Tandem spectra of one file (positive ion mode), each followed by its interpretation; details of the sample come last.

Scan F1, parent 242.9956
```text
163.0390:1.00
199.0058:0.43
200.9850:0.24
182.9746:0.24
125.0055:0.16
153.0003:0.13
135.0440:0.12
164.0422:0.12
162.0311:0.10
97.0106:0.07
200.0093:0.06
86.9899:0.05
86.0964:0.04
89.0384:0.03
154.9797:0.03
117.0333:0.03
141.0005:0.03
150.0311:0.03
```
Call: Ion C9H7O6S+, likely [M+H]+ of C9H6O6S; structure open. (p = 0.71). Retention time: 2.4 min.
Assigned peaks: 200.9850 = C7H5O5S+ (C2H2O lost); 199.0058 = C8H7O4S+ (CO2 lost); 163.0390 = C9H7O3+ (SO3 lost); 162.0311 = C9H6O3+•; 153.0003 = C7H5O2S+ (C2H2O4 lost); 135.0440 = C8H7O2+; 125.0055 = C6H5OS+; 97.0106 = C5H5S+; 86.9899 = C3H3OS+

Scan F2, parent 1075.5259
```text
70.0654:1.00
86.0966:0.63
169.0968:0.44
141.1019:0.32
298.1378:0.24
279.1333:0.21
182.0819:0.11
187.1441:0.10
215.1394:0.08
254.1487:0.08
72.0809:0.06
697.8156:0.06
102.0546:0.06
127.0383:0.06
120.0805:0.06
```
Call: Ion C49H75N10O17+, likely [M+H]+ of C49H74N10O17; structure open. (p = 0.71). Retention time: 2.6 min.
Assigned peaks: 215.1394 = C10H19N2O3+; 187.1441 = C9H19N2O2+; 182.0819 = C9H12NO3+; 169.0968 = C8H13N2O2+; 141.1019 = C7H13N2O+; 127.0383 = C6H7O3+; 120.0805 = C8H10N+; 102.0546 = C4H8NO2+; 86.0966 = C5H12N+; 72.0809 = C4H10N+; 70.0654 = C4H8N+

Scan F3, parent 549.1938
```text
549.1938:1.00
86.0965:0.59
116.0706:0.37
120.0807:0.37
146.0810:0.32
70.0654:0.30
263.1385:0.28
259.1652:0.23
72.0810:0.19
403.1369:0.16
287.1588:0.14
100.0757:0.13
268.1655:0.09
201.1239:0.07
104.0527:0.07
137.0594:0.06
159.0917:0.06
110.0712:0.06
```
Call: Neutral losses: C6H10O4 to 403.1369. Small ions: 146.0810 C6H12NO3+, 120.0807 C8H10N+, 116.0706 C5H10NO2+, 86.0965 C5H12N+, 72.0810 C4H10N+, 70.0654 C4H8N+. Commonly read as 120.0807 (phenylalanine immonium), 86.0965 (leucine or isoleucine immonium), 70.0654 (proline immonium), though other structures fit. Retention time: 2.8 min.

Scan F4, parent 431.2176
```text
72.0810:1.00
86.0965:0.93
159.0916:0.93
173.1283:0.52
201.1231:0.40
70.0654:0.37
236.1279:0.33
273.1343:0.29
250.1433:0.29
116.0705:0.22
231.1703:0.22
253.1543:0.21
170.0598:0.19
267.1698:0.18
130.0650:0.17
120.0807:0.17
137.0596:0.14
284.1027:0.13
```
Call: Ion C23H31N2O6+, likely [M+H]+ of C23H30N2O6; structure open. Class: Phenols. This scan alone may not settle the call. (p = 0.92). Retention time: 2.6 min.
Ranked candidates for C23H30N2O6 [M+H]+: 18% COc1cc(CCC(=O)NCCCCNC(=O)CCc2ccc(O)c(O)c2)ccc1O (in silico); 82% something else
Assigned peaks: 284.1027 = C17H16O4+•; 273.1343 = C13H21O6+; 267.1698 = C14H23N2O3+; 253.1543 = C13H21N2O3+; 250.1433 = C14H20NO3+; 236.1279 = C13H18NO3+; 231.1703 = C11H23N2O3+; 201.1231 = C9H17N2O3+; 173.1283 = C8H17N2O2+; 170.0598 = C11H8NO+; 159.0916 = C10H11N2+; 137.0596 = C8H9O2+; 130.0650 = C9H8N+; 120.0807 = C8H10N+; 116.0705 = C5H10NO2+; 86.0965 = C5H12N+; 72.0810 = C4H10N+; 70.0654 = C4H8N+

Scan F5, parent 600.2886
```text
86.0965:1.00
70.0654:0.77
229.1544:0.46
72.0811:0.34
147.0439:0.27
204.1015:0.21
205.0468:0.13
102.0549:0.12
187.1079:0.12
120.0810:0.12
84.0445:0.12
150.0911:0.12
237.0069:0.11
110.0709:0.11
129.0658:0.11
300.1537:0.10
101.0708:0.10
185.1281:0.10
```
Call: Small ions: 120.0810 C8H10N+, 102.0549 C4H8NO2+, 101.0708 C4H9N2O+, 86.0965 C5H12N+, 84.0445 C4H6NO+, 72.0811 C4H10N+, 70.0654 C4H8N+. Commonly read as 86.0965 (leucine or isoleucine immonium), 70.0654 (proline immonium), though other structures fit. Retention time: 2.5 min.

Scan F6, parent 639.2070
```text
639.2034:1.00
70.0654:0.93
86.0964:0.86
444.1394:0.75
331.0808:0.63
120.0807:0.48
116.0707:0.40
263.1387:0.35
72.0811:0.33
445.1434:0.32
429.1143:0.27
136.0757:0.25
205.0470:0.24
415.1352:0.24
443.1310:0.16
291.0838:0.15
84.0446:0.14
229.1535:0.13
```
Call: Small ions: 120.0807 C8H10N+, 116.0707 C5H10NO2+, 86.0964 C5H12N+, 84.0446 C4H6NO+, 72.0811 C4H10N+, 70.0654 C4H8N+. Commonly read as 120.0807 (phenylalanine immonium), 86.0964 (leucine or isoleucine immonium), 70.0654 (proline immonium), though other structures fit. Retention time: 2.8 min.

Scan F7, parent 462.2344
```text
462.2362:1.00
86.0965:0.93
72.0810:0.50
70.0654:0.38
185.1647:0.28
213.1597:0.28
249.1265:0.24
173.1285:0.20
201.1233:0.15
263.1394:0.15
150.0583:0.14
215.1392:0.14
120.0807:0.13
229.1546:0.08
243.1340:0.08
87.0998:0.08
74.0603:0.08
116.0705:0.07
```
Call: Ion C25H33N3NaO4+, likely [M+Na]+ of C25H33N3O4; structure open. Another ion of the same compound would help confirm this. (p = 0.76). Retention time: 2.4 min.
Assigned peaks: 462.2362 = precursor; 201.1233 = C9H17N2O3+; 185.1647 = C10H21N2O+; 173.1285 = C8H17N2O2+; 120.0807 = C8H10N+; 116.0705 = C5H10NO2+; 86.0965 = C5H12N+; 74.0603 = C3H8NO+; 72.0810 = C4H10N+; 70.0654 = C4H8N+

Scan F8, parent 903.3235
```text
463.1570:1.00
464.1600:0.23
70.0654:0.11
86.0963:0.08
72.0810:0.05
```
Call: Small ions: 86.0963 C5H12N+, 70.0654 C4H8N+. Retention time: 2.7 min.

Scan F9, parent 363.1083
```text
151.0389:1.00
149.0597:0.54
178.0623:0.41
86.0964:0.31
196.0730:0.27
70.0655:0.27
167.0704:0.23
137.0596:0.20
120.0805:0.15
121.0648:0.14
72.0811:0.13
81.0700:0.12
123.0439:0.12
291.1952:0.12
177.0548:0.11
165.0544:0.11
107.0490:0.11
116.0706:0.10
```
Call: Small ions: 120.0805 C8H10N+, 116.0706 C5H10NO2+, 86.0964 C5H12N+, 81.0700 C6H9+, 72.0811 C4H10N+, 70.0655 C4H8N+. Commonly read as 86.0964 (leucine or isoleucine immonium), 70.0655 (proline immonium), though other structures fit. Candidate ion formulas, none certain: C19H15N4O4+ 0.20. Retention time: 2.7 min.

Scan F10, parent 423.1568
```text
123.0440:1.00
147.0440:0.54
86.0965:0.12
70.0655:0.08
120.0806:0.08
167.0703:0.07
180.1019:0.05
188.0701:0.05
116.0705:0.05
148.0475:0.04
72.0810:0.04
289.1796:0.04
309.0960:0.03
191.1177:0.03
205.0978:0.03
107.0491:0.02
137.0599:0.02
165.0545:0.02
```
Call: Small ions: 120.0806 C8H10N+, 86.0965 C5H12N+, 70.0655 C4H8N+. Candidate ion formulas, none certain: C20H27N2O6S+ 0.16. Retention time: 2.7 min.

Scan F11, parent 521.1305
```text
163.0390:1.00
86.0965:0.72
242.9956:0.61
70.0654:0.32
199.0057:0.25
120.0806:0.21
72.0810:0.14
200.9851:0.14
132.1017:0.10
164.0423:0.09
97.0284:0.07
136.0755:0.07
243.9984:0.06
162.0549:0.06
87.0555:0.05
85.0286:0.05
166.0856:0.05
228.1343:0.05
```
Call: Small ions: 120.0806 C8H10N+, 87.0555 C3H7N2O+, 86.0965 C5H12N+, 85.0286 C4H5O2+, 72.0810 C4H10N+, 70.0654 C4H8N+. Commonly read as 120.0806 (phenylalanine immonium), 86.0965 (leucine or isoleucine immonium), 70.0654 (proline immonium), though other structures fit. Retention time: 2.4 min.

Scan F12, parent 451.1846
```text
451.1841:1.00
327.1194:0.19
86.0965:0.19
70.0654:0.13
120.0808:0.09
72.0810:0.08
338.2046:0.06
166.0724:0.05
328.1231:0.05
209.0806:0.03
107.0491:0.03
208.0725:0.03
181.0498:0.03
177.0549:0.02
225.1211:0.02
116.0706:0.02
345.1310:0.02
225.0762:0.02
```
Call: Ion C23H28N2NaO6+, likely [M+Na]+ of C23H28N2O6; structure open. Another ion of the same compound would help confirm this. (p = 0.82). Retention time: 2.8 min.
Assigned peaks: 451.1841 = precursor; 327.1194 = C17H20NaO5+; 225.1211 = C9H18N2NaO3+; 225.0762 = C11H13O5+; 209.0806 = C11H13O4+; 208.0725 = C12H11NNaO+; 181.0498 = C9H9O4+; 177.0549 = C10H9O3+; 166.0724 = C8H10N2O2+•; 120.0808 = C8H10N+; 116.0706 = C5H10NO2+; 107.0491 = C7H7O+; 86.0965 = C5H12N+; 72.0810 = C4H10N+; 70.0654 = C4H8N+

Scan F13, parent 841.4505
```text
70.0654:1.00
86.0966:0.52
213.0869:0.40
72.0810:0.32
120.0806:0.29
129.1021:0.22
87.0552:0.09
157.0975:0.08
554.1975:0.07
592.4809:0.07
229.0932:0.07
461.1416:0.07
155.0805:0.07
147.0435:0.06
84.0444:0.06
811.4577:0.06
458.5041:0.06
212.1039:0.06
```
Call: Small ions: 120.0806 C8H10N+, 87.0552 C3H7N2O+, 86.0966 C5H12N+, 84.0444 C4H6NO+, 72.0810 C4H10N+, 70.0654 C4H8N+. Commonly read as 120.0806 (phenylalanine immonium), 86.0966 (leucine or isoleucine immonium), 70.0654 (proline immonium), though other structures fit. Retention time: 2.5 min.

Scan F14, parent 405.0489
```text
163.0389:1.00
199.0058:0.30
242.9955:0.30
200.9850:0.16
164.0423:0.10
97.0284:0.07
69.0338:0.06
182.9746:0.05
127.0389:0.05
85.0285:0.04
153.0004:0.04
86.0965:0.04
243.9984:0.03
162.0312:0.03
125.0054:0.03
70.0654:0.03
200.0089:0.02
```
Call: Neutral losses: C6H10O5 to 242.9955. Candidate ion formulas, none certain: C16H13N4O7S+ 0.16. Retention time: 2.4 min.

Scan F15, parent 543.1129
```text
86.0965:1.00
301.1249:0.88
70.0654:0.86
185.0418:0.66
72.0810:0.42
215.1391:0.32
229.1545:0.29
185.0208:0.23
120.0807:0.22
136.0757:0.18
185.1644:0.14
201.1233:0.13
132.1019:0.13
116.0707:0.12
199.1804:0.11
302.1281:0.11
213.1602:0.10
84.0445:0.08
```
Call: Small ions: 120.0807 C8H10N+, 116.0707 C5H10NO2+, 86.0965 C5H12N+, 84.0445 C4H6NO+, 72.0810 C4H10N+, 70.0654 C4H8N+. Commonly read as 120.0807 (phenylalanine immonium), 86.0965 (leucine or isoleucine immonium), 70.0654 (proline immonium), though other structures fit. Retention time: 2.5 min.

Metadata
Species: Mus musculus
Instrument: Q Exactive
Study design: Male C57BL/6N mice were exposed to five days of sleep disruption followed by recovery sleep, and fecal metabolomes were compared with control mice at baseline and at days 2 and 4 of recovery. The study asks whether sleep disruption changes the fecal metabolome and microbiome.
This injection: method: C18 UHPLC, Q Exactive, positive mode; strain: C57BL/6N; material: feces
Data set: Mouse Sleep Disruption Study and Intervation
